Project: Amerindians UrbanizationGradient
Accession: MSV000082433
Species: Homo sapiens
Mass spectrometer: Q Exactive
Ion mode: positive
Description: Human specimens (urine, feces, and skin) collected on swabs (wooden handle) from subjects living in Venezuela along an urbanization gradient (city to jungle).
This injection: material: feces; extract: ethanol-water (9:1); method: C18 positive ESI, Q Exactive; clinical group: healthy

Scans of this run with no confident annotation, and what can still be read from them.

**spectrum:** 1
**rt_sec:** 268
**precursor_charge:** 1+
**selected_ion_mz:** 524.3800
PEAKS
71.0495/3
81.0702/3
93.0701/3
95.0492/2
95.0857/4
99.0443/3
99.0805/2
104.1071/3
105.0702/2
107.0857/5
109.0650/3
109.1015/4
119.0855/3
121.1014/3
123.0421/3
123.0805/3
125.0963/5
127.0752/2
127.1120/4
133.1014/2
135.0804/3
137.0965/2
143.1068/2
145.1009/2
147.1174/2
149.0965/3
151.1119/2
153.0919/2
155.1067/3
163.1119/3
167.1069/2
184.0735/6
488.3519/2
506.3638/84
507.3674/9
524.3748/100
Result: Fragments with one fitting formula: 107.0857 C8H11+.

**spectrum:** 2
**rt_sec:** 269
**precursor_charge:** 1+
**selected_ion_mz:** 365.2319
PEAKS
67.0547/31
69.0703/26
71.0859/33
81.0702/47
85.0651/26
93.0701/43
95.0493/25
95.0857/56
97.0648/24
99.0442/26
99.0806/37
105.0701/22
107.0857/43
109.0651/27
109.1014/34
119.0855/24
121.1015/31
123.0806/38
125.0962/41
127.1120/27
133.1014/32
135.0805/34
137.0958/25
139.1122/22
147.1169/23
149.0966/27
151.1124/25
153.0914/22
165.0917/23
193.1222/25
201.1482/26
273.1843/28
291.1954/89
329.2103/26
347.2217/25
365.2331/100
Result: Composition C21H33O5+; not identified further. This scan alone may not settle the call.
Fragment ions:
- 365.2331 C21H33O5+ (precursor)
- 347.2217 C21H31O4+ (H2O lost)
- 329.2103 C21H29O3+ (2 H2O lost)
- 291.1954 C18H27O3+ (C3H6O2 lost)
- 273.1843 C18H25O2+ (C3H8O3 lost)
- 201.1482 C11H21O3+ (C10H12O2 lost)
- 193.1222 C12H17O2+ (C9H16O3 lost)
- 165.0917 C10H13O2+
- 153.0914 C9H13O2+
- 151.1124 C10H15O+
- 149.0966 C10H13O+
- 147.1169 C11H15+
- 139.1122 C9H15O+
- 137.0958 C9H13O+
- 135.0805 C9H11O+
- 127.1120 C8H15O+
- 119.0855 C9H11+
- 109.1014 C8H13+
- 109.0651 C7H9O+
- 107.0857 C8H11+
- 105.0701 C8H9+
- 99.0806 C6H11O+
- 99.0442 C5H7O2+
- 97.0648 C6H9O+
- 95.0857 C7H11+
- 95.0493 C6H7O+
- 93.0701 C7H9+
- 85.0651 C5H9O+
- 81.0702 C6H9+
- 71.0859 C5H11+
- 69.0703 C5H9+
- 67.0547 C5H7+

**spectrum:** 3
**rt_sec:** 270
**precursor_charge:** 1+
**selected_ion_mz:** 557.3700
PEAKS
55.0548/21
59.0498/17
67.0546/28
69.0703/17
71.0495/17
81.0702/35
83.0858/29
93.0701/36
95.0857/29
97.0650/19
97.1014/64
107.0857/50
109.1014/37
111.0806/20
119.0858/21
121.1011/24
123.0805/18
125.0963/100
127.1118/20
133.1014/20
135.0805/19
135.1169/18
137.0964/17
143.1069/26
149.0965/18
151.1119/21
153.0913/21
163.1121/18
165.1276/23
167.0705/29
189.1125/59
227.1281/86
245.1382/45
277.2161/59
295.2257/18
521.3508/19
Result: Ranked ion formulas (unconfirmed): C30H53O9+ (score 0.44, explains 100%). Mass differences fit 2 H2O to 521.3508. Fragments with one fitting formula: 165.1276 C11H17O+, 163.1121 C11H15O+, 151.1119 C10H15O+, 149.0965 C10H13O+, 143.1069 C8H15O2+, 137.0964 C9H13O+, 135.1169 C10H15+, 135.0805 C9H11O+, 119.0858 C9H11+, 111.0806 C7H11O+, 109.1014 C8H13+, 107.0857 C8H11+, 97.1014 C7H13+, 97.0650 C6H9O+, 95.0857 C7H11+, 93.0701 C7H9+, 83.0858 C6H11+, 81.0702 C6H9+, 71.0495 C4H7O+, 69.0703 C5H9+, 67.0546 C5H7+, 59.0498 C3H7O+, 55.0548 C4H7+.

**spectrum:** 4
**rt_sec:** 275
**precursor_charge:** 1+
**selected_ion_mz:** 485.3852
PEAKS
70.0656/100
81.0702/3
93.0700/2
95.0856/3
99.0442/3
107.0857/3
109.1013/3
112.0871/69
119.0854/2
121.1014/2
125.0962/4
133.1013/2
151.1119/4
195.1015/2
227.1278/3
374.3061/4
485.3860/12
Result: Ranked ion formulas (unconfirmed): C29H49N4O2+ (score 0.24, explains 93%). Fragments with one fitting formula: 112.0871 C5H10N3+, 70.0656 C4H8N+.

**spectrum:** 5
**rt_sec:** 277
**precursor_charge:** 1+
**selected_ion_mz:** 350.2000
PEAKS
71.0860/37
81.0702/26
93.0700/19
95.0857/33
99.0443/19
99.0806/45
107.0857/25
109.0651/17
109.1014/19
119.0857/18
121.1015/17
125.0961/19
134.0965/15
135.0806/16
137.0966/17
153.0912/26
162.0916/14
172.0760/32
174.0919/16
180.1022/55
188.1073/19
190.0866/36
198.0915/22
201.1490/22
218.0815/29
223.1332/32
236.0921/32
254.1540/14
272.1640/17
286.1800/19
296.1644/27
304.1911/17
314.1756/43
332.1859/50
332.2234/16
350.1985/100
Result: Fragments with one fitting formula: 137.0966 C9H13O+, 135.0806 C9H11O+, 134.0965 C9H12N+, 119.0857 C9H11+, 109.1014 C8H13+, 109.0651 C7H9O+, 107.0857 C8H11+, 99.0806 C6H11O+, 99.0443 C5H7O2+, 95.0857 C7H11+, 93.0700 C7H9+, 81.0702 C6H9+, 71.0860 C5H11+.

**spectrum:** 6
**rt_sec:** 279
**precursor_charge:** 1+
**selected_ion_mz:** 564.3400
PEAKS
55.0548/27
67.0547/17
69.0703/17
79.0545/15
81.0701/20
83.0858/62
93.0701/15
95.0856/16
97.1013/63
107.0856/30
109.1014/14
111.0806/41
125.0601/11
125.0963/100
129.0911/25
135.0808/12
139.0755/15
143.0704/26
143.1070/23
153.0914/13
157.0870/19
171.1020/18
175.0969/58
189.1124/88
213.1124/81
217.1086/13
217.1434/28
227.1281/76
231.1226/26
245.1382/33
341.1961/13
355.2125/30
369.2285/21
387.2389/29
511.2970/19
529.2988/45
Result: Ion formula probably C27H50NO11+.
Fragment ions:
- 529.2988 C27H45O10+ (H2O + NH3 lost)
- 387.2389 C20H35O7+ (C7H15NO4 lost)
- 369.2285 C20H33O6+ (C7H17NO5 lost)
- 355.2125 C19H31O6+
- 341.1961 C18H29O6+
- 245.1382 C12H21O5+
- 231.1226 C11H19O5+
- 227.1281 C12H19O4+
- 217.1434 C11H21O4+
- 213.1124 C11H17O4+
- 189.1124 C9H17O4+
- 175.0969 C8H15O4+
- 171.1020 C9H15O3+
- 157.0870 C8H13O3+
- 153.0914 C9H13O2+
- 143.1070 C8H15O2+
- 143.0704 C7H11O3+
- 139.0755 C8H11O2+
- 135.0808 C9H11O+
- 129.0911 C7H13O2+
- 125.0601 C7H9O2+
- 111.0806 C7H11O+
- 109.1014 C8H13+
- 107.0856 C8H11+
- 97.1013 C7H13+
- 95.0856 C7H11+
- 93.0701 C7H9+
- 83.0858 C6H11+
- 81.0701 C6H9+
- 79.0545 C6H7+
- 69.0703 C5H9+
- 67.0547 C5H7+
- 55.0548 C4H7+

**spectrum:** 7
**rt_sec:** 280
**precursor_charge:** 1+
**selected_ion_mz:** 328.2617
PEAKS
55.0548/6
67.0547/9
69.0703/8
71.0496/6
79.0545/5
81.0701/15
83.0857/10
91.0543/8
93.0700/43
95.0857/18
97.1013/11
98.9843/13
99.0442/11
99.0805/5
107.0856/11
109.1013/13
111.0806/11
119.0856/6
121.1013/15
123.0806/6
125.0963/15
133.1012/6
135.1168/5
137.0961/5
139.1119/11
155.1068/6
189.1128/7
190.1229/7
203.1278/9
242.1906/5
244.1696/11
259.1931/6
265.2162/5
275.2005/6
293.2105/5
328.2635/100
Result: Fragments with one fitting formula: 139.1119 C9H15O+, 135.1168 C10H15+, 119.0856 C9H11+, 111.0806 C7H11O+, 109.1013 C8H13+, 107.0856 C8H11+, 99.0805 C6H11O+, 99.0442 C5H7O2+, 97.1013 C7H13+, 95.0857 C7H11+, 93.0700 C7H9+, 91.0543 C7H7+, 83.0857 C6H11+, 81.0701 C6H9+, 79.0545 C6H7+, 71.0496 C4H7O+, 69.0703 C5H9+, 67.0547 C5H7+, 55.0548 C4H7+.

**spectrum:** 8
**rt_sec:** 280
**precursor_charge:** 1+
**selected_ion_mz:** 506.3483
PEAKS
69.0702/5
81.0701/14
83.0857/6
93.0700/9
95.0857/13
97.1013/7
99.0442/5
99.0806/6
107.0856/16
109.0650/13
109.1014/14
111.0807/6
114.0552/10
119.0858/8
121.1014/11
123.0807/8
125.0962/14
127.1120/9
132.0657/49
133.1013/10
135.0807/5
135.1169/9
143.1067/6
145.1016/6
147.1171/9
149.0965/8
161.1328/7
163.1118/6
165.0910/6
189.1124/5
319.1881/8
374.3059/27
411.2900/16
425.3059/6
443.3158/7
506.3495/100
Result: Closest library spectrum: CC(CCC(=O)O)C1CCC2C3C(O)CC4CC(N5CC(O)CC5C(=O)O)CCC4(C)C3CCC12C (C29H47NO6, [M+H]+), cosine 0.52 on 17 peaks; too weak to name it. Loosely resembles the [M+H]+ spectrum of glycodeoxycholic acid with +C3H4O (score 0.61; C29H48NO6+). Ranked ion formulas (unconfirmed): C29H48NO6+ (score 0.87, explains 96%). Under C29H48NO6+: main product ions: 443.3158 C28H43O4+, 425.3059 C28H41O3+, 411.2900 C27H39O3+, 374.3059 C24H40NO2+, 189.1124 C9H17O4+, 165.0910 C10H13O2+, 163.1118 C11H15O+, 161.1328 C12H17+, 149.0965 C10H13O+, 147.1171 C11H15+, 145.1016 C11H13+, 143.1067 C8H15O2+, 135.1169 C10H15+, 135.0807 C9H11O+, 132.0657 C5H10NO3+, 127.1120 C8H15O+, 119.0858 C9H11+, 114.0552 C5H8NO2+, 111.0807 C7H11O+, 109.1014 C8H13+, 109.0650 C7H9O+, 107.0856 C8H11+, 99.0806 C6H11O+, 99.0442 C5H7O2+, 97.1013 C7H13+, 95.0857 C7H11+, 93.0700 C7H9+, 83.0857 C6H11+, 81.0701 C6H9+, 69.0702 C5H9+. Mass differences fit C5H8O4 to 374.3059.

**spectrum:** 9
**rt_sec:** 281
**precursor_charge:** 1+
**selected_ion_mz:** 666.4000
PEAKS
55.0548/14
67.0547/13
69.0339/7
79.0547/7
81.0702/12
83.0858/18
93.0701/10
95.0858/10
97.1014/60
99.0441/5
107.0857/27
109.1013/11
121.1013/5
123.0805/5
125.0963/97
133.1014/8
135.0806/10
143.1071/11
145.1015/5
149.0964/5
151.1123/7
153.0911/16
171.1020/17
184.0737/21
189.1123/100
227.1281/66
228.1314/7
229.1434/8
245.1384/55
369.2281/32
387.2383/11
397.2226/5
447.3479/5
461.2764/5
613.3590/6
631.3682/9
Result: Ranked ion formulas (unconfirmed): C39H56NO8+ (score 0.45, explains 100%). Fragments with one fitting formula: 171.1020 C9H15O3+, 151.1123 C10H15O+, 145.1015 C11H13+, 143.1071 C8H15O2+, 135.0806 C9H11O+, 109.1013 C8H13+, 107.0857 C8H11+, 99.0441 C5H7O2+, 97.1014 C7H13+, 95.0858 C7H11+, 93.0701 C7H9+, 83.0858 C6H11+, 81.0702 C6H9+, 79.0547 C6H7+, 69.0339 C4H5O+, 67.0547 C5H7+, 55.0548 C4H7+.

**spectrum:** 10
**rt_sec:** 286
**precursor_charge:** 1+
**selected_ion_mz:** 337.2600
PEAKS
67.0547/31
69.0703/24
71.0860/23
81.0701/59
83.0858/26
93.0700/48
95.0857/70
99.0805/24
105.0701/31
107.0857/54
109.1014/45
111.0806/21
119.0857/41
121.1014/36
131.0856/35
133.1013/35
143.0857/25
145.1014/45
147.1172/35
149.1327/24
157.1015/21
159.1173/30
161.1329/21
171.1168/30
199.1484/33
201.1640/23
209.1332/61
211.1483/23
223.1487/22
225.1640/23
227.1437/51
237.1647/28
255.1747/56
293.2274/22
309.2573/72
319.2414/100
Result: Fragments with one fitting formula: 171.1168 C13H15+, 161.1329 C12H17+, 159.1173 C12H15+, 157.1015 C12H13+, 149.1327 C11H17+, 147.1172 C11H15+, 145.1014 C11H13+, 143.0857 C11H11+, 131.0856 C10H11+, 119.0857 C9H11+, 111.0806 C7H11O+, 109.1014 C8H13+, 107.0857 C8H11+, 105.0701 C8H9+, 99.0805 C6H11O+, 95.0857 C7H11+, 93.0700 C7H9+, 83.0858 C6H11+, 81.0701 C6H9+, 71.0860 C5H11+, 69.0703 C5H9+, 67.0547 C5H7+.

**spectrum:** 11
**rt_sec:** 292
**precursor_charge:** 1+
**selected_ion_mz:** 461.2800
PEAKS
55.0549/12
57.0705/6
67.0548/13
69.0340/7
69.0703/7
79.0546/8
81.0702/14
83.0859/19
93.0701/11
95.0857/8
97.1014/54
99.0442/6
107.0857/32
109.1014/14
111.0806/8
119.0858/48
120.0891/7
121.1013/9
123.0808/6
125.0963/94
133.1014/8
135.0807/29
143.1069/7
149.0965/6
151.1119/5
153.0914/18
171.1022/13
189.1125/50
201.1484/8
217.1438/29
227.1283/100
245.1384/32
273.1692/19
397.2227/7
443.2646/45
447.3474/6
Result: Fragments with one fitting formula: 171.1022 C9H15O3+, 151.1119 C10H15O+, 149.0965 C10H13O+, 143.1069 C8H15O2+, 135.0807 C9H11O+, 119.0858 C9H11+, 111.0806 C7H11O+, 109.1014 C8H13+, 107.0857 C8H11+, 99.0442 C5H7O2+, 97.1014 C7H13+, 95.0857 C7H11+, 93.0701 C7H9+, 83.0859 C6H11+, 81.0702 C6H9+, 79.0546 C6H7+, 69.0703 C5H9+, 69.0340 C4H5O+, 67.0548 C5H7+, 57.0705 C4H9+, 55.0549 C4H7+.

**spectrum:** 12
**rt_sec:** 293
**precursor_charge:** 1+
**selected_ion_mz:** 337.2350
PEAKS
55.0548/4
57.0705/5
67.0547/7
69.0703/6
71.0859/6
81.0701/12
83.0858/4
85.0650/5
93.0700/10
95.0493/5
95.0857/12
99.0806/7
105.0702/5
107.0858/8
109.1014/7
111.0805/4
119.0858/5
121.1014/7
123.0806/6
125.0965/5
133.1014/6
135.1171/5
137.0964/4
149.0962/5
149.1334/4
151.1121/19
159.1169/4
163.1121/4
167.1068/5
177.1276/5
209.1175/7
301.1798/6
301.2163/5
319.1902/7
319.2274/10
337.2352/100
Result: C18H34NaO4+; most likely C18H34O4 as [M+Na]+. No structure assigned. This scan alone may not settle the call.
Fragment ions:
- 337.2352 C18H34NaO4+ (precursor)
- 177.1276 C12H17O+ (C6H17NaO3 lost)
- 167.1068 C10H15O2+ (C8H19NaO2 lost)
- 163.1121 C11H15O+ (C7H19NaO3 lost)
- 159.1169 C12H15+ (C6H19NaO4 lost)
- 151.1121 C10H15O+ (C8H19NaO3 lost)
- 149.1334 C11H17+ (C7H17NaO4 lost)
- 149.0962 C10H13O+ (C8H21NaO3 lost)
- 137.0964 C9H13O+
- 135.1171 C10H15+
- 119.0858 C9H11+
- 111.0805 C7H11O+
- 109.1014 C8H13+
- 107.0858 C8H11+
- 105.0702 C8H9+
- 99.0806 C6H11O+
- 95.0857 C7H11+
- 95.0493 C6H7O+
- 93.0700 C7H9+
- 85.0650 C5H9O+
- 83.0858 C6H11+
- 81.0701 C6H9+
- 71.0859 C5H11+
- 69.0703 C5H9+
- 67.0547 C5H7+
- 57.0705 C4H9+
- 55.0548 C4H7+

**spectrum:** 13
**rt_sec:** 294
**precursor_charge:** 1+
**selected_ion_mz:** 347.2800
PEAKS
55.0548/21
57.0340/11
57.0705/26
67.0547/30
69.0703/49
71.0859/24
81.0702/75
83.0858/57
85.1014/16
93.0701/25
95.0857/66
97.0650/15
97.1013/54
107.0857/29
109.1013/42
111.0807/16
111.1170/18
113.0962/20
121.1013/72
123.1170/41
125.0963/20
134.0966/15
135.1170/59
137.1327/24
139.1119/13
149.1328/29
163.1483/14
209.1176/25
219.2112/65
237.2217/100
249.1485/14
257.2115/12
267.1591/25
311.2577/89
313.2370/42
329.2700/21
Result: Likely the lipid MG 16:0;O (C19H38O5, [M+H]+).
Fragment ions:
- 329.2700 C19H37O4+ (H2O lost)
- 313.2370 C18H33O4+ (CH6O lost)
- 311.2577 C19H35O3+ (2 H2O lost)
- 257.2115 C15H29O3+ (C4H10O2 lost)
- 237.2217 C16H29O+ (C3H10O4 lost)
- 219.2112 C16H27+ (C3H12O5 lost)
- 163.1483 C12H19+ (C7H20O5 lost)
- 149.1328 C11H17+ (C8H22O5 lost)
- 139.1119 C9H15O+
- 137.1327 C10H17+
- 135.1170 C10H15+
- 123.1170 C9H15+
- 113.0962 C7H13O+
- 111.1170 C8H15+
- 111.0807 C7H11O+
- 109.1013 C8H13+
- 107.0857 C8H11+
- 97.1013 C7H13+
- 97.0650 C6H9O+
- 95.0857 C7H11+
- 93.0701 C7H9+
- 85.1014 C6H13+
- 83.0858 C6H11+
- 81.0702 C6H9+
- 71.0859 C5H11+
- 69.0703 C5H9+
- 67.0547 C5H7+
- 57.0705 C4H9+
- 57.0340 C3H5O+
- 55.0548 C4H7+

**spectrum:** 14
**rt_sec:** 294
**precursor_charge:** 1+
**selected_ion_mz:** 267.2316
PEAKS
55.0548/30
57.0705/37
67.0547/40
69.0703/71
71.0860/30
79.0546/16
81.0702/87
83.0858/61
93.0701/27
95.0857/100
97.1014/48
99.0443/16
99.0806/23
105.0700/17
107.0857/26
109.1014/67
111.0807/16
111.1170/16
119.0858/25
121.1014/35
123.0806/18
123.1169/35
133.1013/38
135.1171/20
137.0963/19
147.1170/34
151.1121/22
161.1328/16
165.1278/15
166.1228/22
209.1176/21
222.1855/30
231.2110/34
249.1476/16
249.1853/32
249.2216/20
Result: Composition C17H31O2+; not identified further.
Fragment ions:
- 249.2216 C17H29O+ (H2O lost)
- 231.2110 C17H27+ (2 H2O lost)
- 165.1278 C11H17O+ (C6H14O lost)
- 151.1121 C10H15O+ (C7H16O lost)
- 137.0963 C9H13O+ (C8H18O lost)
- 135.1171 C10H15+ (C7H16O2 lost)
- 123.1169 C9H15+ (C8H16O2 lost)
- 119.0858 C9H11+ (C8H20O2 lost)
- 111.1170 C8H15+ (C9H16O2 lost)
- 111.0807 C7H11O+ (C10H20O lost)
- 109.1014 C8H13+ (C9H18O2 lost)
- 107.0857 C8H11+ (C9H20O2 lost)
- 105.0700 C8H9+ (C9H22O2 lost)
- 99.0806 C6H11O+ (C11H20O lost)
- 99.0443 C5H7O2+ (C12H24 lost)
- 97.1014 C7H13+ (C10H18O2 lost)
- 95.0857 C7H11+ (C10H20O2 lost)
- 93.0701 C7H9+ (C10H22O2 lost)
- 83.0858 C6H11+ (C11H20O2 lost)
- 81.0702 C6H9+ (C11H22O2 lost)
- 79.0546 C6H7+ (C11H24O2 lost)
- 71.0860 C5H11+ (C12H20O2 lost)
- 69.0703 C5H9+ (C12H22O2 lost)
- 67.0547 C5H7+
- 57.0705 C4H9+
- 55.0548 C4H7+

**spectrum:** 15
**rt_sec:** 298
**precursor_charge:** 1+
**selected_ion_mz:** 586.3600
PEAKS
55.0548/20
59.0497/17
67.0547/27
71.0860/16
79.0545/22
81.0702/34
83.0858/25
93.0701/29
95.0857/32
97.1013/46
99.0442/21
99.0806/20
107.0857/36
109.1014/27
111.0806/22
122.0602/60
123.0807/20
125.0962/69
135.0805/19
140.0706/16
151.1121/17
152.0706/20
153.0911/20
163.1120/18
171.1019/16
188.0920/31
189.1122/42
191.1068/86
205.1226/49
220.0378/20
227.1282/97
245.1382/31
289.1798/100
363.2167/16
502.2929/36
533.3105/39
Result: Ion formula probably C30H52NO10+. This ion alone may not settle the call.
Fragment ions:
- 533.3105 C30H45O8+ (2 H2O + NH3 lost)
- 502.2929 C29H42O7+•
- 363.2167 C21H31O5+
- 289.1798 C18H25O3+
- 245.1382 C12H21O5+
- 227.1282 C12H19O4+
- 220.0378 C11H8O5+•
- 205.1226 C13H17O2+
- 191.1068 C12H15O2+
- 189.1122 C9H17O4+
- 188.0920 C8H14NO4+
- 171.1019 C9H15O3+
- 163.1120 C11H15O+
- 153.0911 C9H13O2+
- 152.0706 C8H10NO2+
- 151.1121 C10H15O+
- 140.0706 C7H10NO2+
- 135.0805 C9H11O+
- 122.0602 C7H8NO+
- 111.0806 C7H11O+
- 109.1014 C8H13+
- 107.0857 C8H11+
- 99.0806 C6H11O+
- 99.0442 C5H7O2+
- 97.1013 C7H13+
- 95.0857 C7H11+
- 93.0701 C7H9+
- 83.0858 C6H11+
- 81.0702 C6H9+
- 79.0545 C6H7+
- 71.0860 C5H11+
- 67.0547 C5H7+
- 59.0497 C3H7O+
- 55.0548 C4H7+

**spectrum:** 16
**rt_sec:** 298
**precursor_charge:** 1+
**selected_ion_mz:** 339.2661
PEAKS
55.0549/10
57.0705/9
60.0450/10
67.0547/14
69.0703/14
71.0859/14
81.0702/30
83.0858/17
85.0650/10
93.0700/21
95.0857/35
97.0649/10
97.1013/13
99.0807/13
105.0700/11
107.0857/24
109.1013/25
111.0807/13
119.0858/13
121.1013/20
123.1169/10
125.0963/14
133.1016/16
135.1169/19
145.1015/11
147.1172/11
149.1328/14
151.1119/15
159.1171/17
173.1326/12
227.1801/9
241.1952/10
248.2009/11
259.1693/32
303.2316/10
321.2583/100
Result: Ion formula probably C24H35O+.
Fragment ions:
- 321.2583 C24H33+ (H2O lost)
- 241.1952 C18H25+ (C6H10O lost)
- 227.1801 C17H23+ (C7H12O lost)
- 173.1326 C13H17+ (C11H18O lost)
- 159.1171 C12H15+ (C12H20O lost)
- 151.1119 C10H15O+ (C14H20 lost)
- 149.1328 C11H17+ (C13H18O lost)
- 147.1172 C11H15+ (C13H20O lost)
- 145.1015 C11H13+ (C13H22O lost)
- 135.1169 C10H15+
- 123.1169 C9H15+
- 119.0858 C9H11+
- 111.0807 C7H11O+
- 109.1013 C8H13+
- 107.0857 C8H11+
- 105.0700 C8H9+
- 99.0807 C6H11O+
- 97.1013 C7H13+
- 97.0649 C6H9O+
- 95.0857 C7H11+
- 93.0700 C7H9+
- 85.0650 C5H9O+
- 83.0858 C6H11+
- 81.0702 C6H9+
- 71.0859 C5H11+
- 69.0703 C5H9+
- 67.0547 C5H7+
- 57.0705 C4H9+
- 55.0549 C4H7+
